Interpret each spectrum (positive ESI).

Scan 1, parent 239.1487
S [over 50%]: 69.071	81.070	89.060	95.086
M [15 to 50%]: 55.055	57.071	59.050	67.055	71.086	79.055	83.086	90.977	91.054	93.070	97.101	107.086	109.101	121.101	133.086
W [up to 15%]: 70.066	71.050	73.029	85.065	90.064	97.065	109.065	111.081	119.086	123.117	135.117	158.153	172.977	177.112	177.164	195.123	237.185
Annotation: Best ion formula, uncertain: C10H23O6+. Observed at 209 s.
Assigned peaks: 55.055 C4H7+ | 57.071 C4H9+ | 59.050 C3H7O+ | 67.055 C5H7+ | 69.071 C5H9+ | 71.050 C4H7O+ | 71.086 C5H11+ | 73.029 C3H5O2+ | 79.055 C6H7+ | 81.070 C6H9+ | 83.086 C6H11+ | 85.065 C5H9O+ | 89.060 C4H9O2+ | 91.054 C7H7+ | 93.070 C7H9+ | 95.086 C7H11+ | 97.065 C6H9O+ | 97.101 C7H13+ | 107.086 C8H11+ | 109.065 C7H9O+ | 109.101 C8H13+ | 111.081 C7H11O+ | 119.086 C9H11+ | 121.101 C9H13+ | 123.117 C9H15+ | 133.086 C6H13O3+ | 177.112 C8H17O4+ loss of C2H6O2 | 195.123 C8H19O5+ loss of C2H4O

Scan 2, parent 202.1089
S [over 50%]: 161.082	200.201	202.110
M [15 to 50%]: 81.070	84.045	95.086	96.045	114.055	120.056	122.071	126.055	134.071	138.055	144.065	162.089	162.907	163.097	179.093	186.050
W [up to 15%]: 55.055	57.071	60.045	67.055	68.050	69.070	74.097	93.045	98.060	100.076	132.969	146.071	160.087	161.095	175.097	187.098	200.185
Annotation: Best ion formula, uncertain: C10H12N5+. A better scan would help confirm this. Observed at 209 s.

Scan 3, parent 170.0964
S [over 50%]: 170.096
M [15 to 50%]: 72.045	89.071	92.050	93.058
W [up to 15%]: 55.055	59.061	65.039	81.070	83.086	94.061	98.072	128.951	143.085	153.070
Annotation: The ion is C12H12N+. Observed at 210 s.

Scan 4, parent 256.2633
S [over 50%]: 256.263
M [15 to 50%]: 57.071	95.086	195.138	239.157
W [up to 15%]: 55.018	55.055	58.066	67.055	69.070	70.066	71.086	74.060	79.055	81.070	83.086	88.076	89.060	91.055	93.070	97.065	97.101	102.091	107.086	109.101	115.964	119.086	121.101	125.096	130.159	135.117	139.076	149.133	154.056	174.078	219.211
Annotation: The ion is C16H34NO+. Observed at 209 s.
Assigned peaks: 55.018 C3H3O+ | 55.055 C4H7+ | 57.071 C4H9+ | 58.066 C3H8N+ | 67.055 C5H7+ | 69.070 C5H9+ | 70.066 C4H8N+ | 71.086 C5H11+ | 74.060 C3H8NO+ | 79.055 C6H7+ | 81.070 C6H9+ | 83.086 C6H11+ | 88.076 C4H10NO+ | 93.070 C7H9+ | 95.086 C7H11+ | 97.065 C6H9O+ | 97.101 C7H13+ | 102.091 C5H12NO+ | 107.086 C8H11+ | 109.101 C8H13+ | 121.101 C9H13+ | 125.096 C8H13O+ | 130.159 C8H20N+ | 135.117 C10H15+ | 256.263 C16H34NO+ precursor

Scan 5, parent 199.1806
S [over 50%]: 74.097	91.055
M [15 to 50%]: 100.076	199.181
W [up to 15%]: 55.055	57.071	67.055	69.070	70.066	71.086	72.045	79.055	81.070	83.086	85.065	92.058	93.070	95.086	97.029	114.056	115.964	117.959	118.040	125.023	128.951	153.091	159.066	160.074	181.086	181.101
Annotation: Best ion formula, uncertain: C11H23N2O+. This ion alone may not settle the call. Observed at 211 s.
Assigned peaks: 55.055 C4H7+ | 57.071 C4H9+ | 69.070 C5H9+ | 72.045 C3H6NO+ | 74.097 C4H12N+ | 81.070 C6H9+ | 83.086 C6H11+ | 91.055 C7H7+ | 95.086 C7H11+ | 100.076 C5H10NO+ loss of C6H13N | 199.181 C11H23N2O+ precursor

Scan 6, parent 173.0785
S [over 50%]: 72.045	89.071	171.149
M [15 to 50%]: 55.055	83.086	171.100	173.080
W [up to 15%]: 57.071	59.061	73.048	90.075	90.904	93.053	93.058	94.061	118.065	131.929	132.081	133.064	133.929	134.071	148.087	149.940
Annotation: No confident formula. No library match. Observed at 213 s.

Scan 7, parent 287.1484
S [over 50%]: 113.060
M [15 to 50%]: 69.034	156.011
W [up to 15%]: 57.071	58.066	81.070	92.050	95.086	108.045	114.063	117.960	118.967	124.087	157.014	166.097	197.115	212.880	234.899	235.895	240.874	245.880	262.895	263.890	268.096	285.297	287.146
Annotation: Tentatively C=C(C)C(=O)OCCOCCOCCOC(=O)C(=C)C (C14H22O6, [M+H]+). Observed at 208 s.
Assigned peaks: 57.071 C4H9+ | 69.034 C4H5O+ | 95.086 C7H11+ | 113.060 C6H9O2+ | 287.146 C14H23O6+ precursor
Possible structures for C14H22O6 [M+H]+ (probability): C=C(C)C(=O)OCCOCCOCCOC(=O)C(=C)C: 0.60 | none of these: 0.40

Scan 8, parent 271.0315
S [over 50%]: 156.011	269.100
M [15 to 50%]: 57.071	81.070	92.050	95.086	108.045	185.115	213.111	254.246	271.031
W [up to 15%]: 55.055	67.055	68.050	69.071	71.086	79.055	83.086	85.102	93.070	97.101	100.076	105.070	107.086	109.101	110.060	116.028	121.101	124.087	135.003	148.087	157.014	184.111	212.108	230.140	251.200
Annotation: The ion is C9H11N4O2S2+. Likely class: Benzene and substituted derivatives. Observed at 209 s.
Assigned peaks: 55.055 C4H7+ | 67.055 C5H7+ | 68.050 C4H6N+ | 69.071 C5H9+ | 81.070 C6H9+ | 83.086 C6H11+ | 92.050 C6H6N+ | 93.070 C7H9+ | 95.086 C7H11+ | 108.045 C6H6NO+ | 116.028 C3H6N3S+ | 124.087 C6H10N3+ | 148.087 C8H10N3+ | 156.011 C6H6NO2S+ | 271.031 C9H11N4O2S2+ precursor

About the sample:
Organism or sample type: Mus musculus
Instrument: Q Exactive
Run type: standard
Method: C8 column, positive mode, Q Exactive
Dataset: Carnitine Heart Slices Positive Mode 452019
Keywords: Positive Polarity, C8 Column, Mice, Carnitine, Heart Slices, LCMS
